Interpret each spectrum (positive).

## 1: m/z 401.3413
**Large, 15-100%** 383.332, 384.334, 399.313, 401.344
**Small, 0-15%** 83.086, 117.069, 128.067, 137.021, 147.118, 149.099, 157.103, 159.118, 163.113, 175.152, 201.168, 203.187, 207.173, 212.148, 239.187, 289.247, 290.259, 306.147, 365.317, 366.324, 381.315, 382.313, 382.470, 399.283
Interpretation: Composition C27H45O2+; not identified further. Retention 10.5 min.

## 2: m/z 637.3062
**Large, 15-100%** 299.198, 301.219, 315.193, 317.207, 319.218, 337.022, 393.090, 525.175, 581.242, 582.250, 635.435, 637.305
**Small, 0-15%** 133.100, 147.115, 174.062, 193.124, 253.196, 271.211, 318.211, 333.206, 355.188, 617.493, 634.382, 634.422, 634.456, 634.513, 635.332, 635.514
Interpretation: Losses from the precursor: C4H8 to 581.242. Retention 10.3 min.

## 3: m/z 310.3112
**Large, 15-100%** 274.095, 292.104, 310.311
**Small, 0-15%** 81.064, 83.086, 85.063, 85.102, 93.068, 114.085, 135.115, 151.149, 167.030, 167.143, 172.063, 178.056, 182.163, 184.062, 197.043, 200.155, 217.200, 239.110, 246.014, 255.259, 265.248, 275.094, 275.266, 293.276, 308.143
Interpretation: Best ion formula, uncertain: C20H40NO+. A better scan would help confirm this. Retention 10.5 min.

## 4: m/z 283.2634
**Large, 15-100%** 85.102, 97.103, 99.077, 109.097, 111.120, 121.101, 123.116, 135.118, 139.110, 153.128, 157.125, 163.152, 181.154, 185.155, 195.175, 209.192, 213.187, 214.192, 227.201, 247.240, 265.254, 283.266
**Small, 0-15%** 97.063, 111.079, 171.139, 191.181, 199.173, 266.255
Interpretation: Losses from the precursor: H2O to 265.254, C4H8 to 227.201. Small ions: 171.139 C10H19O2+, 153.128 C10H17O+, 85.102 C6H13+. Retention 10.5 min.

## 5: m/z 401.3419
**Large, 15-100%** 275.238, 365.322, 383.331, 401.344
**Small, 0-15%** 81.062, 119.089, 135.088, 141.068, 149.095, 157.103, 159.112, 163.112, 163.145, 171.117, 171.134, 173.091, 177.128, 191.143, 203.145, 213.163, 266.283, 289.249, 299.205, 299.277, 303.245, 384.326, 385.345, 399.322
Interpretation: Candidate ion formulas, none certain: C27H45O2+ (score 0.96, explains 46%). If C27H45O2+: fragments: 383.331 C27H43O+, 365.322 C27H41+, 275.238 C19H31O+, 213.163 C16H21+, 191.143 C13H19O+, 177.128 C12H17O+, 171.117 C13H15+, 163.112 C11H15O+. Losses from the precursor: H2O to 383.331, 2 H2O to 365.322. Retention 10.5 min.

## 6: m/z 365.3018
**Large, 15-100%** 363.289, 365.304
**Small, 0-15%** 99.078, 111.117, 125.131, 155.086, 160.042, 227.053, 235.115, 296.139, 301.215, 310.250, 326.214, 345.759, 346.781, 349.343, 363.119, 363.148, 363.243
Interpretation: Best ion formula, uncertain: C21H42NaO3+. A better scan would help confirm this. Retention 10.3 min.

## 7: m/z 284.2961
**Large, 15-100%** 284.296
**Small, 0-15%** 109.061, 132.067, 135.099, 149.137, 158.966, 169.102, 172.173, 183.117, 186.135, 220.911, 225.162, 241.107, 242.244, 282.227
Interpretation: Best ion formula, uncertain: C18H38NO+. A better scan would help confirm this. Retention 10.3 min.

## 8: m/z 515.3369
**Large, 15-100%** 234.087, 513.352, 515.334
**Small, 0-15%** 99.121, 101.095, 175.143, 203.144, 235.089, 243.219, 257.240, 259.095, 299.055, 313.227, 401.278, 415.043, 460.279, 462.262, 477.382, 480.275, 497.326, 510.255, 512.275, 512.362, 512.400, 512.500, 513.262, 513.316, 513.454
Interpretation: Best ion formula, uncertain: C29H48NaO6+. A better scan would help confirm this. Retention 10.4 min.

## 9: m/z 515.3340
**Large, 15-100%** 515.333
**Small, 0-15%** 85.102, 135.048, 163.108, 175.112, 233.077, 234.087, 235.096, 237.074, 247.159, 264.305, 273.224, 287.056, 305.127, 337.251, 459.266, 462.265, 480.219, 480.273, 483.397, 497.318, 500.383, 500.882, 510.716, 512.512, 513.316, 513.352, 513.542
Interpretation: Best ion formula, uncertain: C29H48NaO6+. Retention 10.4 min.

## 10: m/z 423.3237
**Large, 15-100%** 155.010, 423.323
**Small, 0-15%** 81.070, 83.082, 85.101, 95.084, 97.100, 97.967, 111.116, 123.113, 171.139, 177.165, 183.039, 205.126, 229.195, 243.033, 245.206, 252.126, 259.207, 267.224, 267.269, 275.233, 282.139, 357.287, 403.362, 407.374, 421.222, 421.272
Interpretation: Ion C27H44NaO2+, likely [M+Na]+ of C27H44O2; structure open. This ion alone may not settle the call. Confidence 0.72. Retention 10.5 min.
Annotated peaks: 81.070 C6H9+ | 85.101 C6H13+ | 97.100 C7H13+ | 111.116 C8H15+ | 171.139 C10H19O2+ | 229.195 C17H25+ (loss of C10H19NaO2) | 259.207 C18H27O+ (loss of C9H17NaO) | 267.269 C18H35O+ (loss of C9H9NaO) | 423.323 C27H44NaO2+ (precursor)

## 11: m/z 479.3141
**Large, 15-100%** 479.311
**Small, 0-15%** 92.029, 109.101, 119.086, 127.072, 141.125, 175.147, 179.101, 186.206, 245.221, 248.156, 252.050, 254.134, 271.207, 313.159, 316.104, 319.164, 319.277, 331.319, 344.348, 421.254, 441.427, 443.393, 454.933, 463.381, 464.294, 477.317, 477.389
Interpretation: Small ions: 119.086 C9H11+, 109.101 C8H13+. Retention 10.4 min.

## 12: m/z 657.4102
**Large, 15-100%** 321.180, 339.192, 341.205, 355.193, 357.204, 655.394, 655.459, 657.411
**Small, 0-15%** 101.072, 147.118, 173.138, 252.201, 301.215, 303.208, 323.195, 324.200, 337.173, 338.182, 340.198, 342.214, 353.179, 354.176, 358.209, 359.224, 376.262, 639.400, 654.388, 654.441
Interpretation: Candidate ion formulas, none certain: C37H57N2O8+ (score 0.20, explains 83%). Small ions: 101.072 C4H9N2O+. Retention 10.5 min.

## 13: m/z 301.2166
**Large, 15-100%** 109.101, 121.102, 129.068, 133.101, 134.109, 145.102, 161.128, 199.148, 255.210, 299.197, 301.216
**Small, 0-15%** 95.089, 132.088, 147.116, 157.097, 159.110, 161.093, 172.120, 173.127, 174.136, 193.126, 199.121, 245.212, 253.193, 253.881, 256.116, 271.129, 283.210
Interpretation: Composition C20H29O2+; not identified further. Retention 10.4 min.

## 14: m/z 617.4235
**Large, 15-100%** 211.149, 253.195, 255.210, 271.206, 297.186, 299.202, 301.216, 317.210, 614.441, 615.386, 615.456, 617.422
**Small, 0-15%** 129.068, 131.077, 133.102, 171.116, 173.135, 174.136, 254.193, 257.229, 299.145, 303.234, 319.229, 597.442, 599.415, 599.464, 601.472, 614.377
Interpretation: Best ion formula, uncertain: C40H57O5+. A better scan would help confirm this. Retention 10.5 min.

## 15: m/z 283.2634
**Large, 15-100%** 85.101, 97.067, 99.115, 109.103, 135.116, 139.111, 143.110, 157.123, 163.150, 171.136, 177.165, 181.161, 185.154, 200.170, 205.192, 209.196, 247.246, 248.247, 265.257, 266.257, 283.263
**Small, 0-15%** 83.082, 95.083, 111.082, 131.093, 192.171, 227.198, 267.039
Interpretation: Composition C18H35O2+; not identified further. Much of the strong signal is not assigned to this ion. Retention 10.5 min.

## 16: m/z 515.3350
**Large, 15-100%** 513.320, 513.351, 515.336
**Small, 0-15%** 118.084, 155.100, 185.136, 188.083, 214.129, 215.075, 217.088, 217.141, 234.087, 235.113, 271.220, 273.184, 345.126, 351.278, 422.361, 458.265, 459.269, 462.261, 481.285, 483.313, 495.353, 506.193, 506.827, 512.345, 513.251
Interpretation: Best ion formula, uncertain: C29H48NaO6+. A better scan would help confirm this. Retention 10.4 min.

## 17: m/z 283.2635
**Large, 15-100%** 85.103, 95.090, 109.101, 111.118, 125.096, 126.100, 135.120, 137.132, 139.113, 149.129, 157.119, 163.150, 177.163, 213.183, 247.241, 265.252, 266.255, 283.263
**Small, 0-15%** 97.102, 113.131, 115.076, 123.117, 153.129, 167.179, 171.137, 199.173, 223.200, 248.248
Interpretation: Composition C18H35O2+; not identified further. Retention 10.4 min.

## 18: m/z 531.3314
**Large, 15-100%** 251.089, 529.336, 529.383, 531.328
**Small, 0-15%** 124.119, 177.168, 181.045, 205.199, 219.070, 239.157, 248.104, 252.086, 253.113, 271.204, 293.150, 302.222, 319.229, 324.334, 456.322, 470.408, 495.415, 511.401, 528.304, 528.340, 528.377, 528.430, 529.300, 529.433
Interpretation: Best ion formula, uncertain: C31H47O7+. Much of the strong signal is not assigned to this ion. Retention 10.3 min.

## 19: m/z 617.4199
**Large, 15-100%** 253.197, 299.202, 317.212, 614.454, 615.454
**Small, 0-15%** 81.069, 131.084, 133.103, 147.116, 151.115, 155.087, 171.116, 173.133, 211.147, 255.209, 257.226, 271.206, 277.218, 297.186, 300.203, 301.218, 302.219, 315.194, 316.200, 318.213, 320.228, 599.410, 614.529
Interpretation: Best ion formula, uncertain: C40H57O5+. Confidence 0.84. Retention 10.4 min.
Annotated peaks: 147.116 C11H15+ | 171.116 C13H15+ | 173.133 C13H17+ | 255.209 C19H27+ | 257.226 C19H29+ | 271.206 C19H27O+ | 297.186 C20H25O2+ | 299.202 C20H27O2+ | 301.218 C20H29O2+ | 315.194 C20H27O3+ | 317.212 C20H29O3+ | 599.410 C40H55O4+ (loss of H2O)

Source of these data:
Organism or sample type: Mus musculus
Acquired on: maXis
Preparation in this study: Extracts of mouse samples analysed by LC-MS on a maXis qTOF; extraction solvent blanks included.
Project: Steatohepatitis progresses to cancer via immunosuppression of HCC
